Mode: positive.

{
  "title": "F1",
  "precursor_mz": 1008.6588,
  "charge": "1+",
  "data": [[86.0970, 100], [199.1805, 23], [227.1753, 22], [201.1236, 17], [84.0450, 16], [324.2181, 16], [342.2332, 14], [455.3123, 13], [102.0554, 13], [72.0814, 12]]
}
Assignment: Ion C51H90N7O13+, likely [M+H]+ of C51H89N7O13; structure open. Class: Peptidomimetics. Retention 370 s.
Structure candidates for C51H89N7O13 [M+H]+, most likely first: Surfactin A, CC(C)CCCCCCCC1CC(=O)NC(CCC(=O)O)C(=O)NC(CC(C)C)C(=O)NC(CC(C)C)C(=O)NC(C(C)C)C(=O)NC(CC(=O)O)C(=O)NC(CC(C)C)C(=O)NC(CC(C)C)C(=O)O1 30%; CCC(C)CCCCCCC1CC(=O)NC(CCC(=O)O)C(=O)NC(CC(C)C)C(=O)NC(CC(C)C)C(=O)NC(C(C)C)C(=O)NC(CC(=O)O)C(=O)NC(CC(C)C)C(=O)NC(C(C)CC)C(=O)O1 16%; CCC(C)CCCCCCC1CC(=O)NC(CCC(=O)O)C(=O)NC(CC(C)C)C(=O)NC(CC(C)C)C(=O)NC(C(C)C)C(=O)NC(CC(=O)O)C(=O)NC(CC(C)C)C(=O)NC(CC(C)C)C(=O)O1 16%; CCC(C)C1NC(=O)C(CC(C)C)NC(=O)C(CC(=O)O)NC(=O)C(C(C)C)NC(=O)C(CC(C)C)NC(=O)C(CC(C)C)NC(=O)C(CCC(=O)O)NC(=O)CC(CCCCCCCC(C)C)OC1=O 13%; none of these 25%
Assigned peaks: 72.0814: C4H10N+; 84.0450: C4H6NO+; 86.0970: C5H12N+; 102.0554: C4H8NO2+; 199.1805: C11H23N2O+; 201.1236: C9H17N2O3+; 227.1753: C12H23N2O2+; 455.3123: C24H43N2O6+

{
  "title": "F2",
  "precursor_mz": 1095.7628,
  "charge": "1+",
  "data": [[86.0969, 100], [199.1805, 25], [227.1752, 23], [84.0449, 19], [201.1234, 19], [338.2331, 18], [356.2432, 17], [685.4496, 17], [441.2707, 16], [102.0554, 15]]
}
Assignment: Tentative composition C56H103N8O13+. Retention 371 s.
Assigned peaks: 84.0449: C4H6NO+; 86.0969: C5H12N+; 102.0554: C4H8NO2+; 199.1805: C11H23N2O+; 201.1234: C9H17N2O3+; 227.1752: C12H23N2O2+; 338.2331: C19H32NO4+; 356.2432: C19H34NO5+

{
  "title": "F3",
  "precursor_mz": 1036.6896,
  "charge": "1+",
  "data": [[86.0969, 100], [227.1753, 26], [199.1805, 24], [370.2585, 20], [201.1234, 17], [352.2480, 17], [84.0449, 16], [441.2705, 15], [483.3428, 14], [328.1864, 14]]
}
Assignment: Ion C53H94N7O13+, likely [M+H]+ of C53H93N7O13; structure open. Class: Peptidomimetics. Retention 380 s.
Structure candidates for C53H93N7O13 [M+H]+, most likely first: Surfactin C, CC(C)CCCCCCCCCC1CC(O)=NC(CCC(=O)O)C(O)=NC(CC(C)C)C(O)=NC(CC(C)C)C(O)=NC(C(C)C)C(O)=NC(CC(=O)O)C(O)=NC(CC(C)C)C(O)=NC(CC(C)C)C(=O)O1 30%; CCCCCCCCCCCCC1CC(=O)NC(CCC(=O)O)C(=O)NC(CC(C)C)C(=O)NC(CC(C)C)C(=O)NC(C(C)C)C(=O)NC(CC(=O)O)C(=O)NC(CC(C)C)C(=O)NC(CC(C)C)C(=O)O1 15%; CC(C)CCCCCCCCCCC1OC(=O)C(CC(C)C)NC(=O)C(CC(C)C)NC(=O)C(CC(=O)O)NC(=O)C(C(C)C)NC(=O)C(CC(C)C)NC(=O)C(CC(C)C)NC(=O)C(CCC(=O)O)NC1=O 7%; CCC(C)CCCCCCCCC1CC(O)=NC(CCC(=O)O)C(O)=NC(CC(C)C)C(O)=NC(CC(C)C)C(O)=NC(C(C)C)C(O)=NC(CC(=O)O)C(O)=NC(CC(C)C)C(O)=NC(CC(C)C)C(=O)O1 6%; CCC(C)CCCCCCCCC1CC(=O)NC(CCC(=O)O)C(=O)NC(CC(C)C)C(=O)NC(CC(C)C)C(=O)NC(C(C)C)C(=O)NC(CC(=O)O)C(=O)NC(CC(C)C)C(=O)NC(C(C)CC)C(=O)O1 5%; none of these 37%
Assigned peaks: 84.0449: C4H6NO+; 86.0969: C5H12N+; 199.1805: C11H23N2O+; 201.1234: C9H17N2O3+; 227.1753: C12H23N2O2+

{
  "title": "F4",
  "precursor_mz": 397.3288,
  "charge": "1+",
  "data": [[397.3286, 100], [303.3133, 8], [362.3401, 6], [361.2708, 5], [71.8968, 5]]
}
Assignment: Tentative composition C22H46NaO4+. This ion alone may not settle the call. Retention 384 s.

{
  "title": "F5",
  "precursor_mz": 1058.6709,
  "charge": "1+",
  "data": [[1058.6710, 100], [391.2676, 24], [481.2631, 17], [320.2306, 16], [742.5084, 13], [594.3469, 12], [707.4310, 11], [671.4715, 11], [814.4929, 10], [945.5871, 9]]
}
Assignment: Ion C53H93N7NaO13+, likely [M+Na]+ of C53H93N7O13; structure open. Class: Peptidomimetics. Retention 374 s.
Structure candidates for C53H93N7O13 [M+Na]+, most likely first: Surfactin C, CC(C)CCCCCCCCCC1CC(O)=NC(CCC(=O)O)C(O)=NC(CC(C)C)C(O)=NC(CC(C)C)C(O)=NC(C(C)C)C(O)=NC(CC(=O)O)C(O)=NC(CC(C)C)C(O)=NC(CC(C)C)C(=O)O1 30%; CC(C)CCCCCCCCCCC1OC(=O)C(CC(C)C)NC(=O)C(CC(C)C)NC(=O)C(CC(=O)O)NC(=O)C(C(C)C)NC(=O)C(CC(C)C)NC(=O)C(CC(C)C)NC(=O)C(CCC(=O)O)NC1=O 10%; CCCCCCCCCCCCC1CC(=O)NC(CCC(=O)O)C(=O)NC(CC(C)C)C(=O)NC(CC(C)C)C(=O)NC(C(C)C)C(=O)NC(CC(=O)O)C(=O)NC(CC(C)C)C(=O)NC(CC(C)C)C(=O)O1 10%; CCC(C)CCCCCCCCC1CC(O)=NC(CCC(=O)O)C(O)=NC(CC(C)C)C(O)=NC(CC(C)C)C(O)=NC(C(C)C)C(O)=NC(CC(=O)O)C(O)=NC(CC(C)C)C(O)=NC(CC(C)C)C(=O)O1 6%; CCC(C)CCCCCCCCC1CC(=O)NC(CCC(=O)O)C(=O)NC(CC(C)C)C(=O)NC(CC(C)C)C(=O)NC(C(C)C)C(=O)NC(CC(=O)O)C(=O)NC(CC(C)C)C(=O)NC(C(C)CC)C(=O)O1 6%; none of these 38%
Assigned peaks: 391.2676: C16H35N6O5+; 1058.6710: C53H93N7NaO13+ (precursor)

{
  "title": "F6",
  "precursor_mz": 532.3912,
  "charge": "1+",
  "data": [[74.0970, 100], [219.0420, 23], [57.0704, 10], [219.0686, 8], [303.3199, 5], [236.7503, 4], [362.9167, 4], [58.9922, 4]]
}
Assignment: Tentative composition C32H55NO3P+. Class: Benzene and substituted derivatives. A better scan would help confirm this. Retention 392 s.
Assigned peaks: 57.0704: C4H9+

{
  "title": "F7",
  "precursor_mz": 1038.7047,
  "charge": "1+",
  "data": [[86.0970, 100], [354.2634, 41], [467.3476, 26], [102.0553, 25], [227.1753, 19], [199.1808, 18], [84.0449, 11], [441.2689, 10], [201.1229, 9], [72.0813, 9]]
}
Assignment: [M+H]+ of C53H95N7O13; a weak lead is CC(C)CCCCCCCCCCCC(=O)NC(CCC(=O)O)C(=O)NC(CC(C)C)C(=O)NC(CC(C)C)C(=O)NC(C(=O)NC(CC(=O)O)C(=O)NC(CC(C)C)C(=O)NC(CC(C)C)C(=O)O)C(C)C or something close to it. Retention 371 s.
Structure candidates for C53H95N7O13 [M+H]+, most likely first: CC(C)CCCCCCCCCCCC(=O)NC(CCC(=O)O)C(=O)NC(CC(C)C)C(=O)NC(CC(C)C)C(=O)NC(C(=O)NC(CC(=O)O)C(=O)NC(CC(C)C)C(=O)NC(CC(C)C)C(=O)O)C(C)C 24%; CCCCCCCCCCCCCCC(=O)NC(CCC(=O)O)C(=O)NC(CC(C)C)C(=O)NC(CC(C)C)C(=O)NC(C(=O)NC(CC(=O)O)C(=O)NC(CC(C)C)C(=O)NC(CC(C)C)C(=O)O)C(C)C (in silico) 3%; none of these 73%
Assigned peaks: 72.0813: C4H10N+; 84.0449: C4H6NO+; 86.0970: C5H12N+; 102.0553: C4H8NO2+; 199.1808: C11H23N2O+; 227.1753: C12H23N2O2+; 354.2634: C18H34N4O3+•

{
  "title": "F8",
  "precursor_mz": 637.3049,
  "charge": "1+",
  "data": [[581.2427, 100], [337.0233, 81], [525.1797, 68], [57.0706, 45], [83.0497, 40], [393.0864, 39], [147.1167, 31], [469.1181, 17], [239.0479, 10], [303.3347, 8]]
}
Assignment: Tentative composition C33H51O8P2+. Retention 371 s.
Structure candidates for C33H50O8P2 [M+H]+, most likely first: CC(C)(C)c1ccc(OP2(=O)OCC3(CO2)COP(=O)(Oc2ccc(C(C)(C)C)cc2C(C)(C)C)OC3)c(C(C)(C)C)c1 49%; none of these 51%
Assigned peaks: 57.0706: C4H9+; 83.0497: C5H7O+; 147.1167: C11H15+; 239.0479: C11H12O4P+; 393.0864: C15H23O8P2+; 469.1181: C21H27O8P2+; 525.1797: C25H35O8P2+; 581.2427: C29H43O8P2+ loss of C4H8

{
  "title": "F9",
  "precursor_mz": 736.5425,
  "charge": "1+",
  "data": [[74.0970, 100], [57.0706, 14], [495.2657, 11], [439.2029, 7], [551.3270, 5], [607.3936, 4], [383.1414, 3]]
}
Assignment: Tentative composition C51H71NNaO+. A better scan would help confirm this. Retention 389 s.
Assigned peaks: 57.0706: C4H9+; 74.0970: C4H12N+; 439.2029: C31H28NaO+; 495.2657: C35H36NaO+

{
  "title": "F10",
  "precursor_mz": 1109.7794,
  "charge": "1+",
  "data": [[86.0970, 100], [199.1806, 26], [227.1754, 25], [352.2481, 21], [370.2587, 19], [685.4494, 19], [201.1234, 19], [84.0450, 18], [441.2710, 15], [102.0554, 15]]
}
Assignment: Ion C57H105N8O13+, likely [M+NH4]+ of C57H101N7O13; structure open. Class: Peptidomimetics. Retention 375 s.
Assigned peaks: 84.0450: C4H6NO+; 86.0970: C5H12N+; 102.0554: C4H8NO2+; 199.1806: C11H23N2O+; 201.1234: C9H17N2O3+; 227.1754: C12H23N2O2+; 352.2481: C20H34NO4+; 370.2587: C20H36NO5+

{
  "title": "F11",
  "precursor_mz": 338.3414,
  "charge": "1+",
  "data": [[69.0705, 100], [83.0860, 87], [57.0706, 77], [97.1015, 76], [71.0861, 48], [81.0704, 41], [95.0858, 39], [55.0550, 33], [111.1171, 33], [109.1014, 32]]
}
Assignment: Ion C22H44NO+, likely [M+H]+ of C22H43NO; structure open. Class: Fatty Acyls. Retention 391 s.
Assigned peaks: 55.0550: C4H7+; 57.0706: C4H9+; 69.0705: C5H9+; 71.0861: C5H11+; 81.0704: C6H9+; 83.0860: C6H11+; 95.0858: C7H11+; 97.1015: C7H13+; 109.1014: C8H13+; 111.1171: C8H15+

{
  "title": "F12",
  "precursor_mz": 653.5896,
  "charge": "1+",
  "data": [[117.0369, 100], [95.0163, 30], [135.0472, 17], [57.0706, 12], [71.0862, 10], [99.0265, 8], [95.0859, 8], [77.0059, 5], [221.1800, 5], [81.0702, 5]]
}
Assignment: Fragments with one fitting formula: 95.0859 C7H11+, 71.0862 C5H11+. Ranked ion formulas (unconfirmed): C41H81O3S+, score 0.27. Retention 379 s.

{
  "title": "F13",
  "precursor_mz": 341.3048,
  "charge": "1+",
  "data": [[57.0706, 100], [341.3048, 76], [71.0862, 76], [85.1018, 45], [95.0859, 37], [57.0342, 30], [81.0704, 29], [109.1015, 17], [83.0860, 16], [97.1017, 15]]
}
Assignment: Probably MG 18:0, C21H42O4, as [M+H-H2O]+. Retention 378 s.
Assigned peaks: 57.0342: C3H5O+; 57.0706: C4H9+; 71.0862: C5H11+; 81.0704: C6H9+; 83.0860: C6H11+; 85.1018: C6H13+; 95.0859: C7H11+; 97.1017: C7H13+; 109.1015: C8H13+; 341.3048: C21H41O3+ (precursor)

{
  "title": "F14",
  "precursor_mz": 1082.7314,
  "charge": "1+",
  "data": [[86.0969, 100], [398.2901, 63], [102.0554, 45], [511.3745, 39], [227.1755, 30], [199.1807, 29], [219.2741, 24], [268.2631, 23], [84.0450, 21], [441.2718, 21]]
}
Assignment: Tentative composition C55H100N7O14+. This ion alone may not settle the call. Retention 372 s.
Assigned peaks: 84.0450: C4H6NO+; 86.0969: C5H12N+; 102.0554: C4H8NO2+; 199.1807: C11H23N2O+; 227.1755: C12H23N2O2+; 398.2901: C22H40NO5+; 441.2718: C21H37N4O6+; 511.3745: C28H51N2O6+

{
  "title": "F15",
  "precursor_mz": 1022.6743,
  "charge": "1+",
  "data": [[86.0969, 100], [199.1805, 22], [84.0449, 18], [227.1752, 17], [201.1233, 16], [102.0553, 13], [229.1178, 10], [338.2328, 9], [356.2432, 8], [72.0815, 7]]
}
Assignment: Ion C52H92N7O13+, likely [M+H]+ of C52H91N7O13; structure open. Class: Peptidomimetics. Retention 369 s.
Structure candidates for C52H91N7O13 [M+H]+, most likely first: Surfactin B, CC(C)CCCCCCCCC1CC(=O)NC(CCC(=O)O)C(=O)NC(CC(C)C)C(=O)NC(CC(C)C)C(=O)NC(C(C)C)C(=O)NC(CC(=O)O)C(=O)NC(CC(C)C)C(=O)NC(CC(C)C)C(=O)O1 30%; CCC(C)CCCCCCCC1CC(=O)NC(CCC(=O)O)C(=O)NC(CC(C)C)C(=O)NC(CC(C)C)C(=O)NC(C(C)C)C(=O)NC(CC(=O)O)C(=O)NC(CC(C)C)C(=O)NC(CC(C)C)C(=O)O1 17%; CCC(C)C1NC(=O)C(CC(C)C)NC(=O)C(CC(=O)O)NC(=O)C(C(C)C)NC(=O)C(CC(C)C)NC(=O)C(CC(C)C)NC(=O)C(CCC(=O)O)NC(=O)CC(CCCCCCCCC(C)C)OC1=O 16%; Surfactin, CCCCCCCCCCCC1CC(=O)NC(CCC(=O)O)C(=O)NC(CC(C)C)C(=O)NC(CC(C)C)C(=O)NC(C(C)C)C(=O)NC(CC(=O)O)C(=O)NC(CC(C)C)C(=O)NC(CC(C)C)C(=O)O1 9%; none of these 28%
Assigned peaks: 72.0815: C4H10N+; 84.0449: C4H6NO+; 86.0969: C5H12N+; 102.0553: C4H8NO2+; 199.1805: C11H23N2O+; 201.1233: C9H17N2O3+; 227.1752: C12H23N2O2+; 338.2328: C19H32NO4+; 356.2432: C19H34NO5+

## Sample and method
Organisms in the study include: Botrytis cinerea, Bacillus subtilis
Mass spectrometer: Q Exactive HF
Preparation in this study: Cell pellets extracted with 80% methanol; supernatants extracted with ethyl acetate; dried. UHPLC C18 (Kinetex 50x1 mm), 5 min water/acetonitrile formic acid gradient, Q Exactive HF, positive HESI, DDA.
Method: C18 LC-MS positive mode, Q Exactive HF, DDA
Dataset: Botrytis-Bacillus - Interaction
Keywords: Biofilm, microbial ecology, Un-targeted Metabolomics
